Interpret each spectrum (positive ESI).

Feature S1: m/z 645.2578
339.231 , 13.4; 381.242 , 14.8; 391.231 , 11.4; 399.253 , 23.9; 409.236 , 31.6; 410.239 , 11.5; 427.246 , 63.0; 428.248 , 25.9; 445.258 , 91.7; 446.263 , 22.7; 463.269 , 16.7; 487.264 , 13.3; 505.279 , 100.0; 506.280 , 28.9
C30H45O13S+; most likely C30H44O13S as [M+H]+. No structure assigned. RT = 3.2 min.
Peak assignments: 339.231 C23H31O2+; 427.246 C26H35O5+; 487.264 C28H39O7+

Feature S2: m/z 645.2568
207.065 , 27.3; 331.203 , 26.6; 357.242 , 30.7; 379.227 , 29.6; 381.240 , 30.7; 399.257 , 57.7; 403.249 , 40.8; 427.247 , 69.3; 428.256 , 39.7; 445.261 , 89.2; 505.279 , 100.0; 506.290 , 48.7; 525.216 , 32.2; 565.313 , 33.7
C30H45O13S+; most likely C30H44O13S as [M+H]+. No structure assigned. A better scan would help confirm this. RT = 3.3 min.
Peak assignments: 207.065 C11H11O4+; 331.203 C24H27O+; 381.240 C25H33O3+; 525.216 C26H37O9S+

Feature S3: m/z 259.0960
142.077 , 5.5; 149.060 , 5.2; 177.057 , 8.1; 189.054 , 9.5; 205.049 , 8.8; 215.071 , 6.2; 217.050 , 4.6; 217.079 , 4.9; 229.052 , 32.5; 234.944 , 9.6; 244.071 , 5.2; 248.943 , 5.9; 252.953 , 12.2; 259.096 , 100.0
Best ion formula, uncertain: C15H15O4+. RT = 3.2 min

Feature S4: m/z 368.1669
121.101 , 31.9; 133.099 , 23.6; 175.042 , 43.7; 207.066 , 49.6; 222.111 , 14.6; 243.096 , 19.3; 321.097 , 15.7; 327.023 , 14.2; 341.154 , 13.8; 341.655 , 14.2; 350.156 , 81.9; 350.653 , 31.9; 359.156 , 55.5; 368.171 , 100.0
Mass differences fit H2O to 350.156, HCN to 341.154, C6H10O4 to 222.111. Small ions: 121.101 C9H13+. Formula: undetermined. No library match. RT = 3.1 min

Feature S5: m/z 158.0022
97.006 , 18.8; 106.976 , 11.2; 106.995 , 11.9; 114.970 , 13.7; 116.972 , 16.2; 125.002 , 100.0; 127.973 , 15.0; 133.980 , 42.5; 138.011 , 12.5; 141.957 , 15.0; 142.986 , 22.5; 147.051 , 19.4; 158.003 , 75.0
Reads as inorganic or metal-containing ion. A better scan would help confirm this. RT = 3.4 min

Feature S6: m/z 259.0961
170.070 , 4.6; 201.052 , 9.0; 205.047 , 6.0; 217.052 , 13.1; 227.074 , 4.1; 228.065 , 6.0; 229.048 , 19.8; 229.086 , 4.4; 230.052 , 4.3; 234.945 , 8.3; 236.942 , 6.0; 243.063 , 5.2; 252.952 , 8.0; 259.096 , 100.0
Best ion formula, uncertain: C15H15O4+. RT = 3.2 min

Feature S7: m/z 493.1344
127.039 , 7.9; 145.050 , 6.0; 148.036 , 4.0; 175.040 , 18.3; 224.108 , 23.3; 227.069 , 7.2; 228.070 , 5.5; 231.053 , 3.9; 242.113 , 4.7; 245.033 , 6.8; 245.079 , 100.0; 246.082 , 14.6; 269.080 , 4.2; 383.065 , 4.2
Best ion formula, uncertain: C23H25O12+. RT = 3.1 min.
Peak assignments: 127.039 C6H7O3+; 145.050 C6H9O4+; 175.040 C10H7O3+; 227.069 C14H11O3+; 245.079 C14H13O4+; 269.080 C16H13O4+

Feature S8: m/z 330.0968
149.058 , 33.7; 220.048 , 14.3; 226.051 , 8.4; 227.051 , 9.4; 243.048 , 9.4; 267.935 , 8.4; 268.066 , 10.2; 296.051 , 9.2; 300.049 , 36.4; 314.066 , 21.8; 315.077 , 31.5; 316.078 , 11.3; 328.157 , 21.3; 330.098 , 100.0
Best ion formula, uncertain: C17H16NO6+. RT = 3.3 min

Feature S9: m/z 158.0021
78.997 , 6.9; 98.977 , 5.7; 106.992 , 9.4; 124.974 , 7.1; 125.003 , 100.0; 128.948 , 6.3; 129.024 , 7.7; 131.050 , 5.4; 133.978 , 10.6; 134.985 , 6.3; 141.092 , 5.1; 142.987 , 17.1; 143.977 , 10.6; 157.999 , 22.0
Reads as inorganic or metal-containing ion. A better scan would help confirm this. RT = 3.2 min

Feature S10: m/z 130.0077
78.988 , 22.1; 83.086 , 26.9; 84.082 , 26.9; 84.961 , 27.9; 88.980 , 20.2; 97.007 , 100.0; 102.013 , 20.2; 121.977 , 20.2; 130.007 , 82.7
Mass differences fit CO to 102.013. Formula: undetermined. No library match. RT = 3.3 min

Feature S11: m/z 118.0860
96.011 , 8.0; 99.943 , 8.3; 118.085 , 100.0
Best ion formula, uncertain: C5H12NO2+. A better scan would help confirm this. RT = 3.5 min

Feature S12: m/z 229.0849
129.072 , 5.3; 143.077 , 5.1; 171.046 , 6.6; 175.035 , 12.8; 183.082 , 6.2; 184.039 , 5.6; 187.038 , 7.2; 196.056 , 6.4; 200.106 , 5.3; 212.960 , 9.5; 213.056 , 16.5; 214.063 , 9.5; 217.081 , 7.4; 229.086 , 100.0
Best ion formula, uncertain: C14H13O3+. RT = 3.4 min

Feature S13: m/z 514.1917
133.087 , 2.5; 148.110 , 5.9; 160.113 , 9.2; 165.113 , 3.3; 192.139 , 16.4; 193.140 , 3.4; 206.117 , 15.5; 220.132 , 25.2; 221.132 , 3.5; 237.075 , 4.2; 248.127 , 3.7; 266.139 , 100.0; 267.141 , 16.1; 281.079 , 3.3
Best ion formula, uncertain: C23H32NO12+. This ion alone may not settle the call. RT = 3.3 min.
Peak assignments: 160.113 C11H14N+; 192.139 C12H18NO+; 206.117 C12H16NO2+; 220.132 C13H18NO2+; 237.075 C12H13O5+; 266.139 C14H20NO4+

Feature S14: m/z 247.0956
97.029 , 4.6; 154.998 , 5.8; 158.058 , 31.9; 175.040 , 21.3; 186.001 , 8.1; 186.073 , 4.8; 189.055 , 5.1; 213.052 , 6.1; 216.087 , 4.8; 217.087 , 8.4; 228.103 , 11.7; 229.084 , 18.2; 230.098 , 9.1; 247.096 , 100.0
Best ion formula, uncertain: C14H15O4+. Class: Coumarins and derivatives. RT = 3.4 min.
Structure candidates for C14H14O4 [M+H]+, most likely first: Aegelinol, CC1(C)Oc2cc3oc(=O)ccc3cc2CC1O, p=0.06; CC1(C)Oc2ccc3oc(=O)ccc3c2CC1O, p=0.05; Marmesin, CC(C)(O)C1Cc2cc3ccc(=O)oc3cc2O1, p=0.03; something else, p=0.86
Peak assignments: 97.029 C5H5O2+; 175.040 C10H7O3+ (loss of C4H8O); 189.055 C11H9O3+ (loss of C3H6O); 213.052 C13H9O3+ (loss of CH6O); 217.087 C13H13O3+ (loss of CH2O); 229.084 C14H13O3+ (loss of H2O); 247.096 precursor

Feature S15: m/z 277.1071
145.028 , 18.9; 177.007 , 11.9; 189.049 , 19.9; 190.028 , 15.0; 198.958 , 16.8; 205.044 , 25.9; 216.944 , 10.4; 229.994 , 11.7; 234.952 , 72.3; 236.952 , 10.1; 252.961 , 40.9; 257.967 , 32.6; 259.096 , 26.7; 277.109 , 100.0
Best ion formula, uncertain: C15H17O5+. Some main peaks are unassigned, so the spectrum may be mixed. RT = 3.4 min

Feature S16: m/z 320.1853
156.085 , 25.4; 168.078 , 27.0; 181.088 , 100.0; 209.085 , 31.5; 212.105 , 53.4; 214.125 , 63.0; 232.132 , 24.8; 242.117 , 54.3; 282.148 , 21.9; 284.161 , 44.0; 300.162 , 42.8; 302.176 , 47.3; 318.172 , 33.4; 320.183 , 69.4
C18H26NO4+; most likely C18H25NO4 as [M+H]+. No structure assigned. RT = 3.2 min

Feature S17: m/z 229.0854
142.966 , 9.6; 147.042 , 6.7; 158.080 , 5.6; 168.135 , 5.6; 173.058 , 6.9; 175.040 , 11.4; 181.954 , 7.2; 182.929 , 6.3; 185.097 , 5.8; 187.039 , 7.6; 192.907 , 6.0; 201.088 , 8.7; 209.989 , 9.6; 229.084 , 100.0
Best ion formula, uncertain: C14H13O3+. Possibly formed in the source. RT = 3.3 min

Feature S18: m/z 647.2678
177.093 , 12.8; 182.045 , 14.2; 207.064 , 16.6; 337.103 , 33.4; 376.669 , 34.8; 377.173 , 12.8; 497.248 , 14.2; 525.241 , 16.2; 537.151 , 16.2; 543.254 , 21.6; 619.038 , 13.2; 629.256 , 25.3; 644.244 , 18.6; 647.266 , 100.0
Best ion formula, uncertain: C31H44NaO13+. A better scan would help confirm this. RT = 3.6 min.
Peak assignments: 207.064 C11H11O4+; 377.173 C22H26NaO4+; 497.248 C27H38NaO7+; 525.241 C28H38NaO8+; 629.256 C31H42NaO12+ (loss of H2O); 647.266 precursor

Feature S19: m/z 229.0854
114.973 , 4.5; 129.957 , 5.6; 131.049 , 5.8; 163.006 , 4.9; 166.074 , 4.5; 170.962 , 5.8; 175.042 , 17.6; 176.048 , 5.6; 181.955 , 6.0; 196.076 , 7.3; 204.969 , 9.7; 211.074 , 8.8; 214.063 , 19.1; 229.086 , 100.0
Best ion formula, uncertain: C14H13O3+. Possibly formed in the source. RT = 3.3 min

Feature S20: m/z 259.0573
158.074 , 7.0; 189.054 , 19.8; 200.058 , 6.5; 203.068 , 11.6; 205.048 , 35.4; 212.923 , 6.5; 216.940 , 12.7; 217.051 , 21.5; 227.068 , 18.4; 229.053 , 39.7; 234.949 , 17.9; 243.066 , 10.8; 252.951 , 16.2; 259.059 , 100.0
Ion formula C12H12NaO5+; adduct and structure open. This ion alone may not settle the call. RT = 3.3 min

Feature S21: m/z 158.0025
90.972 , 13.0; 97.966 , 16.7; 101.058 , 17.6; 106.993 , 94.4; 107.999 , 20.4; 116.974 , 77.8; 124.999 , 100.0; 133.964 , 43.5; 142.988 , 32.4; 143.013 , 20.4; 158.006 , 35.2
Reads as inorganic or metal-containing ion. A better scan would help confirm this. RT = 3.3 min

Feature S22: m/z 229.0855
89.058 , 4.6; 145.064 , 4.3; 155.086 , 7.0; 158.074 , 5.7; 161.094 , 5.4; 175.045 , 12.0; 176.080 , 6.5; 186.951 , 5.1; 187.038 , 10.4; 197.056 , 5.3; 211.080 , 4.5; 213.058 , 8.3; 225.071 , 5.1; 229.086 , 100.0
Best ion formula, uncertain: C14H13O3+. Possibly formed in the source. RT = 3.2 min

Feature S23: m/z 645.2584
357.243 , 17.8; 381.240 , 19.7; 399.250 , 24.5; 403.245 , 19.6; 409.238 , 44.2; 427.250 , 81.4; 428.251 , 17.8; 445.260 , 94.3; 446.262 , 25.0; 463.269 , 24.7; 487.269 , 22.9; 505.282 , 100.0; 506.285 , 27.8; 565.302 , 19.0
C30H45O13S+; most likely C30H44O13S as [M+H]+. No structure assigned. RT = 3.2 min.
Peak assignments: 381.240 C25H33O3+; 399.250 C25H35O4+; 565.302 C30H45O10+ (loss of SO3)

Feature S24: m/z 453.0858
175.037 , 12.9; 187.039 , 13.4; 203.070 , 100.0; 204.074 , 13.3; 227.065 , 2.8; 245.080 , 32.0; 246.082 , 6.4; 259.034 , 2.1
Formula candidates: C21H17N4O6S+, score 0.10. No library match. RT = 3.5 min

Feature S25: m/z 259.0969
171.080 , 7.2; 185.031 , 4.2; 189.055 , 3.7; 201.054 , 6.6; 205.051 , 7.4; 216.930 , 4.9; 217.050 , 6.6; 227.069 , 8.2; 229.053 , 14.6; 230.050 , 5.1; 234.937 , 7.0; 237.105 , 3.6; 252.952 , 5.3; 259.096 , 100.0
Best ion formula, uncertain: C15H15O4+. RT = 3.2 min

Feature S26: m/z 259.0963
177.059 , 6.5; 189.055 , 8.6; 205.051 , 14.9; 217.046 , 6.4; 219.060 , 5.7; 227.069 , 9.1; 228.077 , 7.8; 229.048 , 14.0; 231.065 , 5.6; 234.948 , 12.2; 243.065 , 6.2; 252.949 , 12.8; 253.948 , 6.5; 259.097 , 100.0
Ion formula C15H15O4+; adduct and structure open. RT = 3.2 min

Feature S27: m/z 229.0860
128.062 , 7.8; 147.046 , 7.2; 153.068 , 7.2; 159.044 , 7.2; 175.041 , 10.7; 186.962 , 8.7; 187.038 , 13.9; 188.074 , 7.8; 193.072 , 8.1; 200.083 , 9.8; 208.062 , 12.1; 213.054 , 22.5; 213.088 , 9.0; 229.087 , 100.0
C14H13O3+; most likely C14H12O3 as [M+H]+. No structure assigned. RT = 3.4 min

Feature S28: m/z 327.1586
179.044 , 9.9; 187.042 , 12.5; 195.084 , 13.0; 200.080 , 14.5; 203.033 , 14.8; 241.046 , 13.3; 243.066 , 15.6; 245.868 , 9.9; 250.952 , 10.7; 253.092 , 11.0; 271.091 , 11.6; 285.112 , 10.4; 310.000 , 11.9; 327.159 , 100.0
Best ion formula, uncertain: C20H23O4+. RT = 3.6 min

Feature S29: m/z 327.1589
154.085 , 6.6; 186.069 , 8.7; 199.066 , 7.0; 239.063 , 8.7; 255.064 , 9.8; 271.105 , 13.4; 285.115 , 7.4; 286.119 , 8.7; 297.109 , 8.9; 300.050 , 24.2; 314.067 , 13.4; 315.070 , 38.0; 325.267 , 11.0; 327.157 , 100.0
Best ion formula, uncertain: C20H23O4+. A better scan would help confirm this. Some main peaks are unassigned, so the spectrum may be mixed. RT = 3.3 min

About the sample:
Organism or sample type: Citrus sinensis
Acquired on: maXis 4G
Preparation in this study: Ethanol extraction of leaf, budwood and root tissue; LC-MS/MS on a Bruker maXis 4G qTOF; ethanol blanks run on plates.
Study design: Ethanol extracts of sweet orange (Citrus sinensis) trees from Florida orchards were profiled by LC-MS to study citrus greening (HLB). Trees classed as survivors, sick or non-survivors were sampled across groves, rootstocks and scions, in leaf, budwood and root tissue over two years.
Run details: extract: ethanol; disease rating: 1; setting: orchard grove; strain: Hamlin scion; health: Survivor; genotype: rootstock Swingle; material: Roots
Project: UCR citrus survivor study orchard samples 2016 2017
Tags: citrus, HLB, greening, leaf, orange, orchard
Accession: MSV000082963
